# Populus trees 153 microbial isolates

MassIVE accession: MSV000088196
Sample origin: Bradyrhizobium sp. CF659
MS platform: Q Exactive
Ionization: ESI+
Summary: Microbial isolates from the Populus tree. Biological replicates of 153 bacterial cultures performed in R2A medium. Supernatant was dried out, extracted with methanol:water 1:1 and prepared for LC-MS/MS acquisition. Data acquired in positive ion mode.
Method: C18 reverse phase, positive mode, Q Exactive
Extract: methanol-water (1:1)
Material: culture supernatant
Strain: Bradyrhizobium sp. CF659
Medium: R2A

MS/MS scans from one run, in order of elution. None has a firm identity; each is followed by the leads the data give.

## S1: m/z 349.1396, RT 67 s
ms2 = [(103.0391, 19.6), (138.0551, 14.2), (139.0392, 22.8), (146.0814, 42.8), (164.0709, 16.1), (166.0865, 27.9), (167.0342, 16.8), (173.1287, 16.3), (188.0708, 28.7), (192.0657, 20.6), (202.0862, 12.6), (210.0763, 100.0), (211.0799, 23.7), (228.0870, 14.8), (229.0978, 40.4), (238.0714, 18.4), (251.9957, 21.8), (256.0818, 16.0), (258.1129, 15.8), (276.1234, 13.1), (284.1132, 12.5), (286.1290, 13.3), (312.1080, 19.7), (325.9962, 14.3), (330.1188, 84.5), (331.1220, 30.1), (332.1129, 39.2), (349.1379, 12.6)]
Tentatively O=C(O)CCCC(NC(Cc1c[nH]c2ccccc12)C(=O)O)C(=O)O or a related isomer (C17H20N2O6, [M+H]+). Confidence 0.55.
Possible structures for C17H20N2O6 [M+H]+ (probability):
- 0.28 O=C(O)CCCC(NC(Cc1c[nH]c2ccccc12)C(=O)O)C(=O)O
- 0.05 CC(=O)OC(C)C(NC(Cc1c[nH]c2ccccc12)C(=O)O)C(=O)O
- 0.67 other
Peak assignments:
- 349.1379 C17H21N2O6+ (precursor)
- 332.1129 C17H18NO6+ (NH3 lost)
- 284.1132 C13H18NO6+ (C4H3N lost)
- 276.1234 C15H18NO4+ (C2H3NO2 lost)
- 258.1129 C15H16NO3+ (C2H5NO3 lost)
- 256.0818 C11H14NO6+ (C6H7N lost)
- 238.0714 C11H12NO5+
- 229.0978 C13H13N2O2+
- 228.0870 C10H14NO5+
- 210.0763 C10H12NO4+
- 202.0862 C12H12NO2+
- 192.0657 C10H10NO3+
- 188.0708 C11H10NO2+
- 167.0342 C8H7O4+
- 166.0865 C9H12NO2+
- 164.0709 C9H10NO2+
- 146.0814 C6H12NO3+
- 139.0392 C7H7O3+
- 138.0551 C7H8NO2+
- 103.0391 C4H7O3+

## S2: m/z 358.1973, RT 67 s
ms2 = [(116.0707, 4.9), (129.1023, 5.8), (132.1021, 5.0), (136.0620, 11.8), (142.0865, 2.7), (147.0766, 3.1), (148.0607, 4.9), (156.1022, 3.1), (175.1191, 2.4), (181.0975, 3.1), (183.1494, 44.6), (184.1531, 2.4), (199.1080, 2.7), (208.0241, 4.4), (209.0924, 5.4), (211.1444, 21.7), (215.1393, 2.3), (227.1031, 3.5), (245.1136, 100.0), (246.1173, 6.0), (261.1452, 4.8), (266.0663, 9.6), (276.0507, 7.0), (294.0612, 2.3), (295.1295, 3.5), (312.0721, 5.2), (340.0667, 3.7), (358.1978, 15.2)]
Tentatively Ile-Pro-Glu, CCC(C)C(N)C(=O)N1CCCC1C(=O)NC(CCC(=O)O)C(=O)O or a related isomer (C16H27N3O6, [M+H]+). Confidence 0.52.
Possible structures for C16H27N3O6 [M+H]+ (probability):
- 0.15 Ile-Pro-Glu, CCC(C)C(N)C(=O)N1CCCC1C(=O)NC(CCC(=O)O)C(=O)O
- 0.10 Leu-Pro-Glu, CC(C)CC(N)C(=O)N1CCCC1C(=O)NC(CCC(=O)O)C(=O)O
- 0.75 other
Peak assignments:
- 358.1978 C16H28N3O6+ (precursor)
- 261.1452 C11H21N2O5+ (C5H7NO lost)
- 245.1136 C10H17N2O5+
- 211.1444 C11H19N2O2+
- 209.0924 C10H13N2O3+
- 183.1494 C10H19N2O+
- 148.0607 C5H10NO4+
- 132.1021 C6H14NO2+
- 129.1023 C6H13N2O+
- 116.0707 C5H10NO2+

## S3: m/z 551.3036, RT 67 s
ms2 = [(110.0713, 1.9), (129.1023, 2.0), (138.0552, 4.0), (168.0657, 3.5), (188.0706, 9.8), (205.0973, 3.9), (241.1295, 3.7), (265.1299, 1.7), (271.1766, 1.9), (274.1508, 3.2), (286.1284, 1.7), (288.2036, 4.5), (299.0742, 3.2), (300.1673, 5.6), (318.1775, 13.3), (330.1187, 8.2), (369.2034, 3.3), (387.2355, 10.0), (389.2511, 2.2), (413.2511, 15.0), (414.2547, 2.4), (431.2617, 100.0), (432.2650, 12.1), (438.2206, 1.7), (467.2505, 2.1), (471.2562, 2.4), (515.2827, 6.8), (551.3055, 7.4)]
Formula: undetermined. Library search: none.

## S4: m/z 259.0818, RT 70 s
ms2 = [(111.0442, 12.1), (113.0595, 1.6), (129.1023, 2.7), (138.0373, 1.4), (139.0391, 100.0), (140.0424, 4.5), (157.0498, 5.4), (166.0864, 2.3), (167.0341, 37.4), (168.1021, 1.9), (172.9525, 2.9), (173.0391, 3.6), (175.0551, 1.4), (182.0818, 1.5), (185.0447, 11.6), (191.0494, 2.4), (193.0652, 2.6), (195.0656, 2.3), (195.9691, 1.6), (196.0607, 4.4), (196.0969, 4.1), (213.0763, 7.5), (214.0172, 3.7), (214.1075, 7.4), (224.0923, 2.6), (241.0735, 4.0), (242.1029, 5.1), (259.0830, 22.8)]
Tentative formulas, best first: C11H15O7+ (score 0.92, explains 51%). The first would be C11H14O7 as [M+H]+. If C11H15O7+: main product ions: 213.0763 C10H13O5+, 185.0447 C8H9O5+, 167.0341 C8H7O4+, 157.0498 C7H9O4+, 139.0391 C7H7O3+, 111.0442 C6H7O2+. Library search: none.

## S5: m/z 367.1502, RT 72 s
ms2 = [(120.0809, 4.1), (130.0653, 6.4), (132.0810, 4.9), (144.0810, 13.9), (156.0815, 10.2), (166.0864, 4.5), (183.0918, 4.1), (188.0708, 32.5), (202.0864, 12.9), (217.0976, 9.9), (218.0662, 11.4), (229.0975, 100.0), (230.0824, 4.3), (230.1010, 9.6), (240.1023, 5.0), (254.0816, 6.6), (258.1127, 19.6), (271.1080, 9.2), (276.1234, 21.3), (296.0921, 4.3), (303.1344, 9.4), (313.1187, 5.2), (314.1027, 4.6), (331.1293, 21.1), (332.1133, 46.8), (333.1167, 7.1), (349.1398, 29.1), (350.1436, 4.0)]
Likely 1-beta-D-Glucopyranosyl-L-tryptophan, NC(Cc1cn(C2OC(CO)C(O)C(O)C2O)c2ccccc12)C(=O)O or a close isomer (C17H22N2O7, [M+H]+). Confidence 0.84.
Possible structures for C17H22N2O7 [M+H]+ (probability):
- 0.30 Tryptophan 2-C-mannoside, NC(Cc1c(C2OC(CO)C(O)C(O)C2O)[nH]c2ccccc12)C(=O)O
- 0.22 1-beta-D-Glucopyranosyl-L-tryptophan, NC(Cc1cn(C2OC(CO)C(O)C(O)C2O)c2ccccc12)C(=O)O
- 0.03 O=C(O)C1Cc2c([nH]c3ccccc23)C(C(O)C(O)C(O)C(O)CO)N1
- 0.45 other
Peak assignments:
- 349.1398 C17H21N2O6+ (H2O lost)
- 332.1133 C17H18NO6+ (H2O + NH3 lost)
- 331.1293 C17H19N2O5+ (2 H2O lost)
- 314.1027 C17H16NO5+ (2 H2O + NH3 lost)
- 313.1187 C17H17N2O4+ (3 H2O lost)
- 303.1344 C16H19N2O4+ (CH2O2 + H2O lost)
- 296.0921 C17H14NO4+ (H9NO3 lost)
- 276.1234 C15H18NO4+ (C2H5NO3 lost)
- 271.1080 C15H15N2O3+ (C2H8O4 lost)
- 258.1127 C15H16NO3+
- 254.0816 C15H12NO3+
- 240.1023 C15H14NO2+
- 229.0975 C13H13N2O2+
- 218.0662 C8H12NO6+
- 217.0976 C12H13N2O2+
- 202.0864 C12H12NO2+
- 188.0708 C11H10NO2+
- 183.0918 C12H11N2+
- 166.0864 C9H12NO2+
- 156.0815 C11H10N+
- 144.0810 C10H10N+
- 132.0810 C9H10N+
- 130.0653 C9H8N+

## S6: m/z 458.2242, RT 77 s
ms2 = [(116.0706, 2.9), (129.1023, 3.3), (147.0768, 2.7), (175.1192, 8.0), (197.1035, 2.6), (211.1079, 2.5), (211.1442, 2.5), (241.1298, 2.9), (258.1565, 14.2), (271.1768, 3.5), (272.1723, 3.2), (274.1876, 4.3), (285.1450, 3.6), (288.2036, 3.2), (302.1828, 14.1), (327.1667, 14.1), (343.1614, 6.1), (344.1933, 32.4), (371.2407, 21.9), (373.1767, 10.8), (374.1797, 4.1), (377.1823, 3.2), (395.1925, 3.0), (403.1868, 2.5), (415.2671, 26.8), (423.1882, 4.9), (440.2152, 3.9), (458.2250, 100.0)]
Precursor loses H2O + NH3 to 423.1882. Low-mass fragments fit 147.0768 C5H11N2O3+, 129.1023 C6H13N2O+, 116.0706 C5H10NO2+. Formula: undetermined. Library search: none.

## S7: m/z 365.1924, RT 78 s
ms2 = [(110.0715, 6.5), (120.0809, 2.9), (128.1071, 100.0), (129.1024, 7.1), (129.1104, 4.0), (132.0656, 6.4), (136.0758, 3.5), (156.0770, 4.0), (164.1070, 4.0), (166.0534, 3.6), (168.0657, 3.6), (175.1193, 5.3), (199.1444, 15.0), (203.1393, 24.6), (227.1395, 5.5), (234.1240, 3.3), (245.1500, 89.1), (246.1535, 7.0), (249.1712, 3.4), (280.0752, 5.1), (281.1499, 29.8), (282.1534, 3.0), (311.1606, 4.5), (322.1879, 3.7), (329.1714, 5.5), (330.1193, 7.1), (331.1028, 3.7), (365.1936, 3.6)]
C15H29N2O8+; most likely C15H28N2O8 as [M+H]+. No structure assigned. A better scan would help confirm this. Confidence 0.83.
Peak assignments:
- 365.1936 C15H29N2O8+ (precursor)
- 329.1714 C15H25N2O6+ (2 H2O lost)
- 311.1606 C15H23N2O5+ (3 H2O lost)
- 281.1499 C14H21N2O4+ (CH8O4 lost)
- 245.1500 C11H21N2O4+
- 227.1395 C11H19N2O3+
- 203.1393 C9H19N2O3+
- 199.1444 C10H19N2O2+
- 164.1070 C10H14NO+
- 132.0656 C5H10NO3+
- 129.1024 C6H13N2O+
- 128.1071 C7H14NO+

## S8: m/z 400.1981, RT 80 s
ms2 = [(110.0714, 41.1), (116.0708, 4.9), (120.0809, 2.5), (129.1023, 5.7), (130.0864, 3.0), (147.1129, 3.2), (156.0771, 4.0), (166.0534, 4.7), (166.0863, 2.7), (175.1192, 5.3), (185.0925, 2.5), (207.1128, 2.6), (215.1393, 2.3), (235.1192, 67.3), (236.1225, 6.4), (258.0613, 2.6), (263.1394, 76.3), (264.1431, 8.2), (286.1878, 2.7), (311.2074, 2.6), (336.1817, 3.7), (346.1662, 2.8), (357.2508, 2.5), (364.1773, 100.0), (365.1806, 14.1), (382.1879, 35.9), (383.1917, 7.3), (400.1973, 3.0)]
Tentatively NC(Cc1cnc[nH]1)C(=O)N1CCCC1C(=O)NC(Cc1ccccc1)C(=O)O or a related isomer (C20H25N5O4, [M+H]+). Confidence 0.62.
Possible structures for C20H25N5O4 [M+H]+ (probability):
- 0.62 NC(Cc1cnc[nH]1)C(=O)N1CCCC1C(=O)NC(Cc1ccccc1)C(=O)O
- 0.38 other
Peak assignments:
- 400.1973 C20H26N5O4+ (precursor)
- 382.1879 C20H24N5O3+ (H2O lost)
- 364.1773 C20H22N5O2+ (2 H2O lost)
- 263.1394 C14H19N2O3+
- 235.1192 C11H15N4O2+
- 175.1192 C6H15N4O2+
- 156.0771 C6H10N3O2+
- 129.1023 C6H13N2O+
- 116.0708 C5H10NO2+
- 110.0714 C5H8N3+

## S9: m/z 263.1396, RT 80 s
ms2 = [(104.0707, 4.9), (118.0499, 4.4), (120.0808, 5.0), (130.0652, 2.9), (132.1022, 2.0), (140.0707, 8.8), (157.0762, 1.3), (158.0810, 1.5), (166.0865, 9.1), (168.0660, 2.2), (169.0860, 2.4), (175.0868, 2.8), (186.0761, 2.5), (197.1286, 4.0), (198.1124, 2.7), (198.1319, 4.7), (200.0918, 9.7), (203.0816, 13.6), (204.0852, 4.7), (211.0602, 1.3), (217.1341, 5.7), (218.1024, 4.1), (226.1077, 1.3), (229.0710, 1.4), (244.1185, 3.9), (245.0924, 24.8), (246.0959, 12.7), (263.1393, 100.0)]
Best ion formula, uncertain: C14H19N2O3+.

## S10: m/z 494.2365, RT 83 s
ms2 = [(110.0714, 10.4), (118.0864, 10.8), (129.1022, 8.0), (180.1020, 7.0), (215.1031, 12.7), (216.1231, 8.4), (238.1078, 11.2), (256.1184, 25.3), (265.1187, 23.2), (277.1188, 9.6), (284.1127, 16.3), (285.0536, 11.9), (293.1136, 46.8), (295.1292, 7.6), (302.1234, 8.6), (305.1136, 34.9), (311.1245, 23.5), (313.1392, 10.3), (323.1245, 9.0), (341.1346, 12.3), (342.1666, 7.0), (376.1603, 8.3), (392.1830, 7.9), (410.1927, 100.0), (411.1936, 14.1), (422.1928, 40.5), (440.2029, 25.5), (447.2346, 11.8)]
Best ion formula, uncertain: C20H36N3O11+. Confidence 0.70.
Possible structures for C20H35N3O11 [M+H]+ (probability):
- 0.13 CC(C)C(NC(=O)C(CC(=O)O)NC(=O)C(NCC(=O)C(O)C(O)C(O)CO)C(C)C)C(=O)O (in silico)
- 0.87 other
Peak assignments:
- 440.2029 C20H30N3O8+ (3 H2O lost)
- 422.1928 C20H28N3O7+ (H8O4 lost)
- 410.1927 C19H28N3O7+ (CH8O4 lost)
- 392.1830 C19H26N3O6+
- 376.1603 C16H26NO9+
- 342.1666 C15H24N3O6+
- 313.1392 C14H21N2O6+
- 302.1234 C13H20NO7+
- 284.1127 C13H18NO6+
- 265.1187 C13H17N2O4+
- 256.1184 C12H18NO5+
- 238.1078 C12H16NO4+
- 216.1231 C10H18NO4+
- 215.1031 C9H15N2O4+
- 180.1020 C10H14NO2+
- 129.1022 C6H13N2O+
- 118.0864 C5H12NO2+
- 110.0714 C5H8N3+

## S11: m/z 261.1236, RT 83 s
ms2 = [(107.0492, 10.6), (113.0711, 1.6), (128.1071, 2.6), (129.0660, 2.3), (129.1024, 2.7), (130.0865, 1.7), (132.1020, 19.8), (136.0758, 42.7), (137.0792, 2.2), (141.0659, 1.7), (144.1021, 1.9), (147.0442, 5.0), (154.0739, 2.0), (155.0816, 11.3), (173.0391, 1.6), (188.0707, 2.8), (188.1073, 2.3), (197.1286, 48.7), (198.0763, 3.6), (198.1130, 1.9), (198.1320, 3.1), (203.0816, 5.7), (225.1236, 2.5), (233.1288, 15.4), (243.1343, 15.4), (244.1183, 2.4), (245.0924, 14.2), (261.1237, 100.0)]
Composition C14H17N2O3+; not identified further. Class: Carboxylic acids and derivatives. Confidence 0.99.
Peak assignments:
- 261.1237 C14H17N2O3+ (precursor)
- 245.0924 C13H13N2O3+ (CH4 lost)
- 233.1288 C13H17N2O2+ (CO lost)
- 203.0816 C11H11N2O2+ (C3H6O lost)
- 188.1073 C12H14NO+ (C2H3NO2 lost)
- 188.0707 C11H10NO2+ (C3H7NO lost)
- 155.0816 C7H11N2O2+
- 147.0442 C9H7O2+
- 136.0758 C8H10NO+
- 129.1024 C6H13N2O+
- 129.0660 C5H9N2O2+
- 107.0492 C7H7O+

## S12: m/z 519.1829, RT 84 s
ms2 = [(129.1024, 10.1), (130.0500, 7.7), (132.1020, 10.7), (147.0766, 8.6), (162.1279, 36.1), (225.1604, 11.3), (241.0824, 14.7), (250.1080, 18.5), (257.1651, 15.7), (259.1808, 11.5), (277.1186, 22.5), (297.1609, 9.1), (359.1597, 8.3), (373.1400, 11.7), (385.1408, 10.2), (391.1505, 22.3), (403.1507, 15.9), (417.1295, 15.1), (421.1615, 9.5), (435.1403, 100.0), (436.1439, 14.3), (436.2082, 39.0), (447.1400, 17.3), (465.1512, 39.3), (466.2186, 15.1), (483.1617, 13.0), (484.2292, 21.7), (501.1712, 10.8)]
Likely metal adduct ion. Confidence 0.57.

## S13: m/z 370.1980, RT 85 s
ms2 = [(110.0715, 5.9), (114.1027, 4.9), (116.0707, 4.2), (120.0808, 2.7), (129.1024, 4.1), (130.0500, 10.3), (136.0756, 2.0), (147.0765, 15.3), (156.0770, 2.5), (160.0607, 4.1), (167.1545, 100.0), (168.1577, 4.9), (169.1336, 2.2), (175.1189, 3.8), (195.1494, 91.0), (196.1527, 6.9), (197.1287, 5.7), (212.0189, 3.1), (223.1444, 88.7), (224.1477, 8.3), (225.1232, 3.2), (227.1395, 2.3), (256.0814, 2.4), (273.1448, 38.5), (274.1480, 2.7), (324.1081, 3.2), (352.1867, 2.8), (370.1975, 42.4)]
C17H28N3O6+; most likely C17H27N3O6 as [M+H]+. No structure assigned. Confidence 0.89.
Peak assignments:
- 370.1975 C17H28N3O6+ (precursor)
- 273.1448 C12H21N2O5+ (C5H7NO lost)
- 223.1444 C12H19N2O2+
- 197.1287 C10H17N2O2+
- 195.1494 C11H19N2O+
- 167.1545 C10H19N2+
- 160.0607 C6H10NO4+
- 147.0765 C5H11N2O3+
- 130.0500 C5H8NO3+
- 129.1024 C6H13N2O+
- 116.0707 C5H10NO2+
- 114.1027 C5H12N3+
- 110.0715 C5H8N3+

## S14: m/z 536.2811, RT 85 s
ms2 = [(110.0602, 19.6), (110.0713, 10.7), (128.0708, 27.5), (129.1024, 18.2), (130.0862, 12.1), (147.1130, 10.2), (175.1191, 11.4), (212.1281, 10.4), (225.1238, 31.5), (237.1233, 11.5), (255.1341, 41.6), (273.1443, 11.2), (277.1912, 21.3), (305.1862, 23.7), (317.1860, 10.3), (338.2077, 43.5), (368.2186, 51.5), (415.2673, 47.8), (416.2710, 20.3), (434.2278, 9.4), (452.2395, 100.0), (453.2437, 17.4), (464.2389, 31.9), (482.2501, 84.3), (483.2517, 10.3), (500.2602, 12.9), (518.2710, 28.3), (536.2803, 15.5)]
Precursor loses H2O to 518.2710, 2 H2O to 500.2602, 3 H2O to 482.2501. Low-mass fragments fit 147.1130 C6H15N2O2+, 130.0862 C6H12NO2+, 129.1024 C6H13N2O+, 128.0708 C6H10NO2+, 110.0713 C5H8N3+, 110.0602 C6H8NO+. Formula: undetermined. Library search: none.

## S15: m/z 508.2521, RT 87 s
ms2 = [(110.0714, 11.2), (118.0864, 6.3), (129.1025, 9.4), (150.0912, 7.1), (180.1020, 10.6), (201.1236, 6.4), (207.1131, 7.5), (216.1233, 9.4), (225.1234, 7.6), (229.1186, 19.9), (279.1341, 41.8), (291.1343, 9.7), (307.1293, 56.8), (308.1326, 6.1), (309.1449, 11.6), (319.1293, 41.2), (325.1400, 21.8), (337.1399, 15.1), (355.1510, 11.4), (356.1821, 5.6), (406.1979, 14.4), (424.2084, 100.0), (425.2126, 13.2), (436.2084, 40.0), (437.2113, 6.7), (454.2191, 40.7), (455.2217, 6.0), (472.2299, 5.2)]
Best ion formula, uncertain: C22H34N7O7+. This spectrum alone may not be enough to confirm it. Confidence 0.65.
Peak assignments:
- 472.2299 C22H30N7O5+ (2 H2O lost)
- 454.2191 C22H28N7O4+ (3 H2O lost)
- 355.1510 C16H23N2O7+
- 337.1399 C16H21N2O6+
- 325.1400 C15H21N2O6+
- 319.1293 C16H19N2O5+
- 309.1449 C15H21N2O5+
- 307.1293 C15H19N2O5+
- 291.1343 C15H19N2O4+
- 279.1341 C14H19N2O4+
- 229.1186 C10H17N2O4+
- 225.1234 C11H17N2O3+
- 216.1233 C10H18NO4+
- 207.1131 C11H15N2O2+
- 201.1236 C9H17N2O3+
- 180.1020 C10H14NO2+
- 150.0912 C9H12NO+
- 129.1025 C6H13N2O+
- 118.0864 C5H12NO2+
- 110.0714 C5H8N3+

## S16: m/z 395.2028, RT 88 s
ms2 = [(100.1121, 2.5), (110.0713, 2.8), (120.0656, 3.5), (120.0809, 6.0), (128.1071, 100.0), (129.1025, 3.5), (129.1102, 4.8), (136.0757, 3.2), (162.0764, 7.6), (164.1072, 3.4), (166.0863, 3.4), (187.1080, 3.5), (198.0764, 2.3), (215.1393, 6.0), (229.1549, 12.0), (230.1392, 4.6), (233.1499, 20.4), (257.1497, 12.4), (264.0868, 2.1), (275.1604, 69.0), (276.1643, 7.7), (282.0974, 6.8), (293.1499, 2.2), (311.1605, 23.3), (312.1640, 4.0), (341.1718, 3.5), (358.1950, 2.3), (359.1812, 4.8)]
Best ion formula, uncertain: C16H31N2O9+. Another ion of the same compound would help confirm this. Confidence 0.66.
Peak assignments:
- 359.1812 C16H27N2O7+ (2 H2O lost)
- 311.1605 C15H23N2O5+ (CH8O4 lost)
- 282.0974 C13H16NO6+
- 275.1604 C12H23N2O5+
- 257.1497 C12H21N2O4+
- 233.1499 C10H21N2O4+
- 230.1392 C11H20NO4+
- 229.1549 C11H21N2O3+
- 215.1393 C10H19N2O3+
- 162.0764 C6H12NO4+
- 128.1071 C7H14NO+

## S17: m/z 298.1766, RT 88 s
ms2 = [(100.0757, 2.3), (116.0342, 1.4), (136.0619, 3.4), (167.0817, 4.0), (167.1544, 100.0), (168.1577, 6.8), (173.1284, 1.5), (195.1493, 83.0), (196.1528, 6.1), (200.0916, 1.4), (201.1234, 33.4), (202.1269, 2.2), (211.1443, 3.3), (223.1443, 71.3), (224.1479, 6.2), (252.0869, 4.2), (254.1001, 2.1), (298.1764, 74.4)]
Best ion formula, uncertain: C14H24N3O4+. Confidence 0.52.
Peak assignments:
- 298.1764 C14H24N3O4+ (precursor)
- 223.1443 C12H19N2O2+ (C2H5NO2 lost)
- 201.1234 C9H17N2O3+ (C5H7NO lost)
- 195.1493 C11H19N2O+
- 167.1544 C10H19N2+

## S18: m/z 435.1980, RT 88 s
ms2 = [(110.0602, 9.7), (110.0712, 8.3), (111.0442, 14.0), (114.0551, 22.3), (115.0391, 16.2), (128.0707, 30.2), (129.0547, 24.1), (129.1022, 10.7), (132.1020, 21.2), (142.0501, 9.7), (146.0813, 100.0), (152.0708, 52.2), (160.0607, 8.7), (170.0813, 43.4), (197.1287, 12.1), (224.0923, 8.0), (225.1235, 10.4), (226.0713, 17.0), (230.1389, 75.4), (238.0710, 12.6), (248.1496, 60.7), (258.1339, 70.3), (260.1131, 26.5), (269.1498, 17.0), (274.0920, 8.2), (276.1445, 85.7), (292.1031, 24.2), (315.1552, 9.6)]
Tentative formulas, best first: C18H31N2O10+ (score 0.86, explains 100%). The first would be C18H30N2O10 as [M+H]+. If C18H31N2O10+: fragment formulas: 315.1552 C14H23N2O6+, 292.1031 C11H18NO8+, 276.1445 C12H22NO6+, 274.0920 C11H16NO7+, 269.1498 C13H21N2O4+, 260.1131 C11H18NO6+, 258.1339 C12H20NO5+, 248.1496 C11H22NO5+, 238.0710 C11H12NO5+, 230.1389 C11H20NO4+, 226.0713 C10H12NO5+, 225.1235 C11H17N2O3+, 224.0923 C11H14NO4+, 197.1287 C10H17N2O2+, 170.0813 C8H12NO3+, 160.0607 C6H10NO4+, 152.0708 C8H10NO2+, 146.0813 C6H12NO3+, 142.0501 C6H8NO3+, 132.1020 C6H14NO2+, 129.1022 C6H13N2O+, 129.0547 C6H9O3+, 128.0707 C6H10NO2+, 115.0391 C5H7O3+, 114.0551 C5H8NO2+, 111.0442 C6H7O2+, 110.0602 C6H8NO+. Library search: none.

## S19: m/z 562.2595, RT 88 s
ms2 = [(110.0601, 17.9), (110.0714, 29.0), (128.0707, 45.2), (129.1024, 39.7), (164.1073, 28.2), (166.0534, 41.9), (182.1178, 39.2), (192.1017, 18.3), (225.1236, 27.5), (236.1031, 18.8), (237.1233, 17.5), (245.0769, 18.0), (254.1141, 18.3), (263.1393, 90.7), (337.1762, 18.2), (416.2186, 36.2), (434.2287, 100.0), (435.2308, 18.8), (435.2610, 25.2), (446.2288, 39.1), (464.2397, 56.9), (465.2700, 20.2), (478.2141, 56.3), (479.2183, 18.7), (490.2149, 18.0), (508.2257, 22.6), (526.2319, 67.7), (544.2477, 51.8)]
Precursor loses H2O to 544.2477. Low-mass fragments fit 164.1073 C10H14NO+, 129.1024 C6H13N2O+, 128.0707 C6H10NO2+, 110.0714 C5H8N3+, 110.0601 C6H8NO+. Possible markers: 110.0714 (histidine immonium). Formula: undetermined. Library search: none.
